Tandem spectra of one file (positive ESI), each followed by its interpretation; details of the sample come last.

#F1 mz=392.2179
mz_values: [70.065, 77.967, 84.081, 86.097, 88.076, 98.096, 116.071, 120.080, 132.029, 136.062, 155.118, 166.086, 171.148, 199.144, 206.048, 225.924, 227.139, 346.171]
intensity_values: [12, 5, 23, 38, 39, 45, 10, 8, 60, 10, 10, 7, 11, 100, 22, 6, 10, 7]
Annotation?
Likely formula C20H29N3O5 ([M+H]+, ion C20H30N3O5+). This scan alone may not settle the call. (p = 0.73). Retention 2.8 min.
Possible structures for C20H29N3O5 [M+H]+ (probability): 0.13 Tyr-Pro-Ile, CCC(C)C(NC(=O)C1CCCN1C(=O)C(N)Cc1ccc(O)cc1)C(=O)O; 0.13 Tyr-Pro-Leu, CC(C)CC(NC(=O)C1CCCN1C(=O)C(N)Cc1ccc(O)cc1)C(=O)O; 0.74 something else

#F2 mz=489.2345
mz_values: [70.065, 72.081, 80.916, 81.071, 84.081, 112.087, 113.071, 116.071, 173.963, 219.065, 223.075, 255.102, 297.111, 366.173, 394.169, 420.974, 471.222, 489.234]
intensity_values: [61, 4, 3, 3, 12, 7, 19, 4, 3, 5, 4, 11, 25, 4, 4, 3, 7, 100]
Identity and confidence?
Low-mass fragments fit 116.071 C5H10NO2+, 113.071 C5H9N2O+, 84.081 C5H10N+, 72.081 C4H10N+, 70.065 C4H8N+. Tentative formulas, best first: C24H33N4O7+ 0.23. Retention 2.8 min.

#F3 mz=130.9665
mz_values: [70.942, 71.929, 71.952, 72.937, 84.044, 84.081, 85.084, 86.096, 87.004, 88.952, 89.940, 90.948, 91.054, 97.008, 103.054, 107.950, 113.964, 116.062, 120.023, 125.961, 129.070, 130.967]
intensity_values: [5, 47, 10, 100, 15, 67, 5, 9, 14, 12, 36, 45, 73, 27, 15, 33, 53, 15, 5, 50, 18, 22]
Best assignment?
Reads as inorganic or metal-containing ion. (p = 0.80). Retention 2.8 min.

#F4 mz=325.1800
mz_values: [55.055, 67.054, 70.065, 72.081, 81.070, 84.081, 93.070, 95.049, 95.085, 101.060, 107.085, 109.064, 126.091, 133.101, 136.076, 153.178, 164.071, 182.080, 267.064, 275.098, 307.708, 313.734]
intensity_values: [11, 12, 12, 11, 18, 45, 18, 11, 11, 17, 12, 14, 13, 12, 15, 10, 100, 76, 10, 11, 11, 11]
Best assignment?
Low-mass fragments fit 136.076 C8H10NO+, 101.060 C5H9O2+, 93.070 C7H9+, 84.081 C5H10N+, 81.070 C6H9+. Retention 2.8 min.

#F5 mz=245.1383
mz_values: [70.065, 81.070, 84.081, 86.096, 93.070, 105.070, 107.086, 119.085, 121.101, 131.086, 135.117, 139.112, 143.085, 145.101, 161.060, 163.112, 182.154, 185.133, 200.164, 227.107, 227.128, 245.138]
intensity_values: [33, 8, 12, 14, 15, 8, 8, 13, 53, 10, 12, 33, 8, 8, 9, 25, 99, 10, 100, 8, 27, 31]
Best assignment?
Neutral losses: H2O to 227.128. Low-mass fragments fit 139.112 C9H15O+, 121.101 C9H13+, 93.070 C7H9+, 86.096 C5H12N+, 70.065 C4H8N+. Retention 2.8 min.

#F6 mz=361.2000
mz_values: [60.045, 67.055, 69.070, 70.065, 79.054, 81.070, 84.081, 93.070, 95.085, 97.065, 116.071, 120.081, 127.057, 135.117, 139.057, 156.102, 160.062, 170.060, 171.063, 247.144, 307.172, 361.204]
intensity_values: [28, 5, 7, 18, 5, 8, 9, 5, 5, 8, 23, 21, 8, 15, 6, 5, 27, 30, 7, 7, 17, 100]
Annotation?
Low-mass fragments fit 160.062 C7H6N5+, 120.081 C8H10N+, 116.071 C5H10NO2+, 70.065 C4H8N+, 60.045 C2H6NO+. Retention 2.8 min.

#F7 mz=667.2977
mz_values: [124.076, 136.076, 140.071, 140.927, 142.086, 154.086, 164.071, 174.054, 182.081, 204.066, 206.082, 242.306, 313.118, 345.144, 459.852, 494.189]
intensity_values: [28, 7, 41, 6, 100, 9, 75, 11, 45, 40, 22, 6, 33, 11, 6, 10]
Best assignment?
Low-mass fragments fit 154.086 C8H12NO2+, 142.086 C7H12NO2+, 140.071 C7H10NO2+, 136.076 C8H10NO+, 124.076 C7H10NO+. Tentative formulas, best first: C37H44N2NaO8+ 0.16. Retention 2.9 min.

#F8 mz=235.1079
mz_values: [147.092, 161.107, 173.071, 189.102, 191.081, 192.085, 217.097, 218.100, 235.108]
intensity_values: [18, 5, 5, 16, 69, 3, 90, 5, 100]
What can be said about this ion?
Neutral losses: H2O to 217.097, CH2O2 to 189.102. Peaks explained: 217.097 C12H13N2O2+, 191.081 C10H11N2O2+, 147.092 C9H11N2+. Tentatively 4-(2-hydroxyethyl)-6,7-dimethyl-1H-quinoxaline-2,3-dione, Cc1cc2[nH]c(=O)c(=O)n(CCO)c2cc1C (C12H14N2O3, [M+H]+). (p = 0.56). Retention 2.9 min.
Possible structures for C12H14N2O3 [M+H]+ (probability): 0.56 4-(2-hydroxyethyl)-6,7-dimethyl-1H-quinoxaline-2,3-dione, Cc1cc2[nH]c(=O)c(=O)n(CCO)c2cc1C; 0.44 something else

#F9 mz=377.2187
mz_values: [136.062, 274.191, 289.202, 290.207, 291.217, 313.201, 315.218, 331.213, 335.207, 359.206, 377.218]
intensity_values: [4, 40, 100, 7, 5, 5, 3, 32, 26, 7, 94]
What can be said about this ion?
Neutral losses: C2H2O to 335.207, CH2O2 to 331.213. Tentative formulas, best first: C19H29N4O4+ 0.74. If right, neutral C19H28N4O4, [M+H]+. Assuming C19H29N4O4+: assigned ions: 289.202 C16H25N4O+, 274.191 C16H24N3O+. Retention 2.9 min.

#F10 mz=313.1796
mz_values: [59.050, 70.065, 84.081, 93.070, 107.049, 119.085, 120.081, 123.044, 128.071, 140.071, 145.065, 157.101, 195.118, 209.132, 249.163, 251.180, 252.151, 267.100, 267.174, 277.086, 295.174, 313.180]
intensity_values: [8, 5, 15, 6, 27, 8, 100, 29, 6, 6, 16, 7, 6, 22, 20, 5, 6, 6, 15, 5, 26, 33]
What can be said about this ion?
Neutral losses: CH2O2 to 267.174, CH2O2 + H2O to 249.163. Low-mass fragments fit 123.044 C7H7O2+, 120.081 C8H10N+, 119.085 C9H11+, 107.049 C7H7O+, 84.081 C5H10N+. Retention 2.9 min.

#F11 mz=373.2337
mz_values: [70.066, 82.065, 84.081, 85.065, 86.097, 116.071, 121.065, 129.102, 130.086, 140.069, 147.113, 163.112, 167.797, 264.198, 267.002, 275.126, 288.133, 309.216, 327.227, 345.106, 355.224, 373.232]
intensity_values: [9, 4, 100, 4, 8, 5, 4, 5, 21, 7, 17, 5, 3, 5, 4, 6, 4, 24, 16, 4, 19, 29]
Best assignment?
Neutral losses: H2O to 355.224. Fragments: 355.224 C18H31N2O5+, 327.227 C17H31N2O4+, 309.216 C17H29N2O3+, 147.113 C6H15N2O2+, 130.086 C6H12NO2+, 84.081 C5H10N+. Likely formula C18H32N2O6 ([M+H]+, ion C18H33N2O6+). (p = 0.74). Retention 2.9 min.

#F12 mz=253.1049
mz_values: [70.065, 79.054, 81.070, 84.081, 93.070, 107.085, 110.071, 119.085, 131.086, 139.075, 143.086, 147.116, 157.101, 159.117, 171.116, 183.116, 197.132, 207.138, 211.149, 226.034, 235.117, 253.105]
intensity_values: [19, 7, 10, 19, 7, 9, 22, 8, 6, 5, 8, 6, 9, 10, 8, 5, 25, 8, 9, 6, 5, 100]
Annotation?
Low-mass fragments fit 110.071 C5H8N3+, 107.085 C8H11+, 84.081 C5H10N+, 81.070 C6H9+, 70.065 C4H8N+. Retention 2.9 min.

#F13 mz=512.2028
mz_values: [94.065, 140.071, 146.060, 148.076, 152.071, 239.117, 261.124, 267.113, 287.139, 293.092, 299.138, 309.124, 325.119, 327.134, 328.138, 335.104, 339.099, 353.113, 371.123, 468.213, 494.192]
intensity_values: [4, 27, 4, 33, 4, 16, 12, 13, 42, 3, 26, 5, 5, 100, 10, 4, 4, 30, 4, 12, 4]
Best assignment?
Neutral losses: CO2 to 468.213. Assigned ions: 327.134 C18H19N2O4+, 287.139 C16H19N2O3+, 148.076 C9H10NO+. Ion formula probably C26H30N3O8+. (p = 0.75). Retention 2.9 min.

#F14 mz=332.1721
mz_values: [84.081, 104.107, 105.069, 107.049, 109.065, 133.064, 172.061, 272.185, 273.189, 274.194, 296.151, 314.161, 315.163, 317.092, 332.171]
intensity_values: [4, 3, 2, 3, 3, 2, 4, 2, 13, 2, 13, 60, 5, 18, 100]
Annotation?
Neutral losses: H2O to 314.161, 2 H2O to 296.151. Low-mass fragments fit 84.081 C5H10N+. Retention 2.9 min.

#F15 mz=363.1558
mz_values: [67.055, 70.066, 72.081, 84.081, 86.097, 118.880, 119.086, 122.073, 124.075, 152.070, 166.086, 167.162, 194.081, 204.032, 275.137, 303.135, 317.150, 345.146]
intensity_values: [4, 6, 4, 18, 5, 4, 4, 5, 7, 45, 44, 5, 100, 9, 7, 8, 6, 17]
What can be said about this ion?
Neutral losses: H2O to 345.146. Main product ions: 194.081 C10H12NO3+, 166.086 C9H12NO2+, 152.070 C8H10NO2+, 84.081 C5H10N+. Ion formula probably C18H23N2O6+. (p = 0.50). Retention 2.9 min.

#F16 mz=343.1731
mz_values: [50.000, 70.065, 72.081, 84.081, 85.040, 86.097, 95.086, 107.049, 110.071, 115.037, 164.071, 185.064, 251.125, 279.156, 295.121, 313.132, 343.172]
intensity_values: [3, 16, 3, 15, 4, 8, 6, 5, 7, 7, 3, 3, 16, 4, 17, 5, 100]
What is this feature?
Neutral losses: CH2O2 + H2O to 279.156. Low-mass fragments fit 110.071 C5H8N3+, 95.086 C7H11+, 86.097 C5H12N+, 84.081 C5H10N+, 70.065 C4H8N+. Retention 2.9 min.

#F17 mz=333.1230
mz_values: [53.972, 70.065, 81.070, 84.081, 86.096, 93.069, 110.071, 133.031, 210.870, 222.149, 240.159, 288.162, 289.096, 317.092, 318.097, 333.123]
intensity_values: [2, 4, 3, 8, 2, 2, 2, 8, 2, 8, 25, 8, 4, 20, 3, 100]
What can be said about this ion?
Ion formula probably C20H17N2O3+. This scan alone may not settle the call. Retention 2.9 min.

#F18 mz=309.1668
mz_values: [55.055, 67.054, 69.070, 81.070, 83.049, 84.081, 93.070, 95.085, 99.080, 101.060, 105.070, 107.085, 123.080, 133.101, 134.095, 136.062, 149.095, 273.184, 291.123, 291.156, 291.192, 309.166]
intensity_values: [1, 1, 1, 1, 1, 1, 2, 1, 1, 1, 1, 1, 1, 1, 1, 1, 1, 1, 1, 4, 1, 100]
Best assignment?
Neutral losses: H2O to 291.156. Tentative formulas, best first: C13H21N6O3+ 0.83. If right, neutral C13H20N6O3, [M+H]+. Assuming C13H21N6O3+: peaks explained: 291.156 C13H19N6O2+, 93.070 C7H9+. Retention 2.9 min.

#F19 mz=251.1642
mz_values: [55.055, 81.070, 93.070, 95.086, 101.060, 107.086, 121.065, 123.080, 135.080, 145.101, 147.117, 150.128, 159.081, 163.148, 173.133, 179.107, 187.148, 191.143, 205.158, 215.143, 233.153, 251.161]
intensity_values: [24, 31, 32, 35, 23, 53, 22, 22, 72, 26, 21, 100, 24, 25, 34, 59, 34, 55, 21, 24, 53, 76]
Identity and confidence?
Neutral losses: H2O to 233.153, 2 H2O to 215.143, C2H4O2 to 191.143, CH2O2 + H2O to 187.148. Peaks explained: 191.143 C13H19O+, 179.107 C11H15O2+, 135.080 C9H11O+, 107.086 C8H11+. Likely formula C15H22O3 ([M+H]+, ion C15H23O3+). (p = 0.74). Retention 2.9 min.

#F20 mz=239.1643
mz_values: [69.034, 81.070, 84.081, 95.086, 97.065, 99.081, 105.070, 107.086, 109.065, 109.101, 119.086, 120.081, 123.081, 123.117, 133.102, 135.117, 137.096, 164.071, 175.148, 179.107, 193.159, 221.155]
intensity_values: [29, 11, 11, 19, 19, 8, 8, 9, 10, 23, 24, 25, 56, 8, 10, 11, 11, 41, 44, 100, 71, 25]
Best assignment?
Neutral losses: H2O to 221.155, CH2O2 to 193.159, CH2O2 + H2O to 175.148. Low-mass fragments fit 123.081 C8H11O+, 119.086 C9H11+, 109.101 C8H13+, 95.086 C7H11+, 69.034 C4H5O+. Retention 2.9 min.

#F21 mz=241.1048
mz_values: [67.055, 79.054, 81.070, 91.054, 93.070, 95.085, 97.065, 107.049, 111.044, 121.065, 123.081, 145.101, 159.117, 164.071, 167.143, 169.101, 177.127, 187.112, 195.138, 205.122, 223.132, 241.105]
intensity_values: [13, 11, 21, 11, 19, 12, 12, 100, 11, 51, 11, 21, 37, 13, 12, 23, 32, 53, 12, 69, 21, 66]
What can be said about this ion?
Ion formula probably C10H18NaO5+. Another ion of the same compound would help confirm this. Retention 3.0 min.

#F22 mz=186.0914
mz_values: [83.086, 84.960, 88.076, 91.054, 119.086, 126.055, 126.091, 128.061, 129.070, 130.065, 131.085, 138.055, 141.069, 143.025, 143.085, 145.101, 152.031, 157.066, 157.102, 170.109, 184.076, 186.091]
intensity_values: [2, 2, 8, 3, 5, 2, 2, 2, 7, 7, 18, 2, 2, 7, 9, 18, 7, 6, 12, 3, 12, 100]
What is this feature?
Neutral losses: HNCO to 143.085, CH3NO to 141.069. Low-mass fragments fit 143.085 C11H11+, 131.085 C10H11+, 130.065 C9H8N+, 129.070 C10H9+, 119.086 C9H11+. Retention 3.0 min.

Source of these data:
Species: Mus musculus
Acquired on: Q Exactive
Study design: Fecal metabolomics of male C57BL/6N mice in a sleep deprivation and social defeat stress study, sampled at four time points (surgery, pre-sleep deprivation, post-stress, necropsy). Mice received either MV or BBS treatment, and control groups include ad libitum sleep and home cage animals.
Sleep: sleep deprivation
Material: stool
Extract: methanol-water (1:1)
Strain: C57BL/6N
Time: surgery
Treatment: BBS (control)
Latitude and longitude as deposited: 42.06 N, 87.67 W
Method: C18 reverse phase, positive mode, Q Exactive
Project: ONR Primary - Stool
Tags: sleep, GNPS, ONR, Stool, Metabolomics
Accession: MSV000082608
